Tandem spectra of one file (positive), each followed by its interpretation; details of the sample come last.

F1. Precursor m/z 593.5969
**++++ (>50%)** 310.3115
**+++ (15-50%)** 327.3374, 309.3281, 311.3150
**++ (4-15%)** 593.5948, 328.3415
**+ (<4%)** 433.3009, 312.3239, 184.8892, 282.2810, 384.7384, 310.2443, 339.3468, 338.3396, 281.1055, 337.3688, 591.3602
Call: Tentative composition C38H77N2O2+. The call may need more than this one scan. Confidence 0.70. RT 594 s.
Peak formulas, by exact mass: 310.3115 C20H40NO+ | 327.3374 C20H43N2O+ | 593.5948 C38H77N2O2+ precursor
Structure candidates for C38H76N2O2 [M+H]+, most likely first: CCCCCCCCCCCCCCCCCC(=O)NCCNC(=O)CCCCCCCCCCCCCCCCC (45%) | N-(2-aminoethyl)-N-octadecanoyloctadecanamide, CCCCCCCCCCCCCCCCCC(=O)N(CCN)C(=O)CCCCCCCCCCCCCCCCC (3%) | other (52%)

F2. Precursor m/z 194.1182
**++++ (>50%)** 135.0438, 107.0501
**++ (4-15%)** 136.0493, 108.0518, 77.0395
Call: The ion is C11H16NO2+. A better scan would help confirm this. Confidence 0.94. RT 33 s.
Peak formulas, by exact mass: 77.0395 C6H5+ | 107.0501 C7H7O+ | 135.0438 C8H7O2+

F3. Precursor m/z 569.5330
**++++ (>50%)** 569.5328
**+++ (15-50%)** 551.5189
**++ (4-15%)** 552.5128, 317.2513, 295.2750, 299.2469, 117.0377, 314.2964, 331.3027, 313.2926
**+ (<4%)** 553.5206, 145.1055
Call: Reads as inorganic or metal-containing ion. A better scan would help confirm this. Confidence 0.78. RT 521 s.

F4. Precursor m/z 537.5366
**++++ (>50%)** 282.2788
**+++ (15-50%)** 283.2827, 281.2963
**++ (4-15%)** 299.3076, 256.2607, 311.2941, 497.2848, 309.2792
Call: [M+H]+ of C34H68N2O2; a weak lead is N-[2-(hexadecanoylamino)ethyl]hexadecanamide, CCCCCCCCCCCCCCCC(=O)NCCNC(=O)CCCCCCCCCCCCCCC or something close to it. Likely class: Fatty Acyls. Confidence 0.67. RT 573 s.
Peak formulas, by exact mass: 281.2963 C18H37N2+ | 282.2788 C18H36NO+ | 309.2792 C20H37O2+ | 311.2941 C20H39O2+
Structure candidates for C34H68N2O2 [M+H]+, most likely first: N-[2-(hexadecanoylamino)ethyl]hexadecanamide, CCCCCCCCCCCCCCCC(=O)NCCNC(=O)CCCCCCCCCCCCCCC (67%) | other (33%)

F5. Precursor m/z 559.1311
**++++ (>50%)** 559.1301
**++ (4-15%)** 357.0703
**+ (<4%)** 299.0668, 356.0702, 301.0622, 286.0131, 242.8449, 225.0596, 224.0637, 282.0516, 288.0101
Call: Reads as siloxane background ion. A better scan would help confirm this. Confidence 0.93. RT 522 s.

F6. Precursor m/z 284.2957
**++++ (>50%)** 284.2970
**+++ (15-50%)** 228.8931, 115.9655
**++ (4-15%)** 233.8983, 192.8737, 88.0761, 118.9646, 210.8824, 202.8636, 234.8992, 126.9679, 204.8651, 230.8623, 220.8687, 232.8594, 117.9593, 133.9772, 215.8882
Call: Reads as inorganic or metal-containing ion. Confidence 0.80. RT 529 s.

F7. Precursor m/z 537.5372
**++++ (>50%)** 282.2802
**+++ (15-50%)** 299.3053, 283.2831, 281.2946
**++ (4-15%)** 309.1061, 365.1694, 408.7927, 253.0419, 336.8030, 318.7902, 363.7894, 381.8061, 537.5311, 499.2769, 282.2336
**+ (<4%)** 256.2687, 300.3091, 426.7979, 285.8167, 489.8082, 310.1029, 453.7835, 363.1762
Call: [M+H]+ of C34H68N2O2; a weak lead is N-[2-(hexadecanoylamino)ethyl]hexadecanamide, CCCCCCCCCCCCCCCC(=O)NCCNC(=O)CCCCCCCCCCCCCCC or something close to it. A better scan would help confirm this. Confidence 0.52. RT 607 s.
Peak formulas, by exact mass: 281.2946 C18H37N2+ | 282.2802 C18H36NO+ | 299.3053 C18H39N2O+ | 537.5311 C34H69N2O2+ precursor
Structure candidates for C34H68N2O2 [M+H]+, most likely first: N-[2-(hexadecanoylamino)ethyl]hexadecanamide, CCCCCCCCCCCCCCCC(=O)NCCNC(=O)CCCCCCCCCCCCCCC (52%) | 2-hexyl-N-[2-(2-hexyldecanoylamino)ethyl]decanamide, CCCCCCCCC(CCCCCC)C(=O)NCCNC(=O)C(CCCCCC)CCCCCCCC (3%) | other (45%)

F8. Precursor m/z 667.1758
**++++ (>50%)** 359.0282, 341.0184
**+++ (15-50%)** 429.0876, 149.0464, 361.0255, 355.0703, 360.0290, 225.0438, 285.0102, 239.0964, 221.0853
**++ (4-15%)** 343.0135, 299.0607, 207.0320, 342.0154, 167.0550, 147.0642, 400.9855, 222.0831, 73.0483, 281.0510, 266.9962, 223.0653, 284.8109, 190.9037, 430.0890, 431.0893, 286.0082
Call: Reads as siloxane background ion. Confidence 0.95. RT 583 s.

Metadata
Instrument: maXis
Method: C18 positive ESI maXis
Run type: blank
Dataset: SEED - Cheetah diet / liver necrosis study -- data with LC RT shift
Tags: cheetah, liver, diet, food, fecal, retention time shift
